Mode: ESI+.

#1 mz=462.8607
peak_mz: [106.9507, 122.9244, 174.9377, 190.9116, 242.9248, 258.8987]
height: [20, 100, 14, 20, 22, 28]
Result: Reads as inorganic or metal-containing ion. Eluted at 106 s.

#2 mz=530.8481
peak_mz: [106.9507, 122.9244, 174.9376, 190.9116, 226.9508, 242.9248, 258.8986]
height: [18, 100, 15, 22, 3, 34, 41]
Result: Reads as inorganic or metal-containing ion. Eluted at 106 s.

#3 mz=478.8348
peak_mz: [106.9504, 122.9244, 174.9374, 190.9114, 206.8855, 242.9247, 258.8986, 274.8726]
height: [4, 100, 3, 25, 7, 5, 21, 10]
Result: Reads as inorganic or metal-containing ion. Eluted at 106 s.

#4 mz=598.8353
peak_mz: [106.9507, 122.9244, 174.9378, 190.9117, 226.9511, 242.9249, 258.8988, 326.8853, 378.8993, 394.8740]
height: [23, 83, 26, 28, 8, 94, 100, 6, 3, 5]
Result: Reads as inorganic or metal-containing ion. Eluted at 106 s.

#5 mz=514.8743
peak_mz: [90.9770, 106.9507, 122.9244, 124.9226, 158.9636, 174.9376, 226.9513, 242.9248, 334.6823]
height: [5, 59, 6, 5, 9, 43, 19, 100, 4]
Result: Reads as inorganic or metal-containing ion. Eluted at 107 s.

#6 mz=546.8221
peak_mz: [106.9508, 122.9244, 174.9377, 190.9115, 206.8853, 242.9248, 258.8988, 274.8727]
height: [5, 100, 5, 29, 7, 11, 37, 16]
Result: Reads as inorganic or metal-containing ion. Eluted at 107 s.

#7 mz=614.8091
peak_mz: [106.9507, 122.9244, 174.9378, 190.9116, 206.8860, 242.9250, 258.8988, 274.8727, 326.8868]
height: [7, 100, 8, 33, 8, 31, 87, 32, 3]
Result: Reads as inorganic or metal-containing ion. Eluted at 107 s.

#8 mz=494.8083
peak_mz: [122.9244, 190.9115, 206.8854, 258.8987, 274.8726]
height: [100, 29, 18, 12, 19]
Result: Reads as inorganic or metal-containing ion. Eluted at 107 s.

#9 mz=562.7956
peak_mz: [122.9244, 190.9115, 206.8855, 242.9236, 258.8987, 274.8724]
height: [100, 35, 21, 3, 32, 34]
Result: Reads as inorganic or metal-containing ion. Eluted at 107 s.

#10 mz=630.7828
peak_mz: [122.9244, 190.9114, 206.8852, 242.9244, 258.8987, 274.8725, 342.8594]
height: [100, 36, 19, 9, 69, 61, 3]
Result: Reads as inorganic or metal-containing ion. Eluted at 107 s.

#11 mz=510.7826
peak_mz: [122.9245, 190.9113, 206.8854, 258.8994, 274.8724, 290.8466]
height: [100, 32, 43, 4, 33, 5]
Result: Reads as inorganic or metal-containing ion. Eluted at 108 s.

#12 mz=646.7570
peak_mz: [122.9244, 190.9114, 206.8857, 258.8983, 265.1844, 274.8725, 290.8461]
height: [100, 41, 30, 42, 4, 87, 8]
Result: Reads as inorganic or metal-containing ion. Eluted at 108 s.

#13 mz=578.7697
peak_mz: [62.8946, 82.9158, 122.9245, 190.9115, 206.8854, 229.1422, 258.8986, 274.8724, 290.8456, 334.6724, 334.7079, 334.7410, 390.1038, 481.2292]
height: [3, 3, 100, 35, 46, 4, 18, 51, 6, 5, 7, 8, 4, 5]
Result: Reads as inorganic or metal-containing ion. Eluted at 108 s.

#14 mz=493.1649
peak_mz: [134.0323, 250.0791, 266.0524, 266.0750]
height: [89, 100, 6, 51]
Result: Ranked ion formulas (unconfirmed): C19H29N2O13+ (100% of fragment height). Eluted at 110 s.

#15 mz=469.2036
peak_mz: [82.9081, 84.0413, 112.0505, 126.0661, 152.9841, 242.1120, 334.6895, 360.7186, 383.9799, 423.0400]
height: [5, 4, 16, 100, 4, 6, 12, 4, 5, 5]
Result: C21H34NaO10+; most likely C21H34O10 as [M+Na]+. No structure assigned. This scan alone may not settle the call. Eluted at 112 s.
Ranked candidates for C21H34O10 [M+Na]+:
CC(=CCC(COC1OC(CO)C(O)C(O)C1O)C(C)C(=O)O)CC1CC(C)C(=O)O1 (10%)
something else (90%)

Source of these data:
Source: Matricaria chamomilla var. recutita
Instrument: Orbitrap Fusion
Setting: botanical garden, adult live plants
Material: flower
Study: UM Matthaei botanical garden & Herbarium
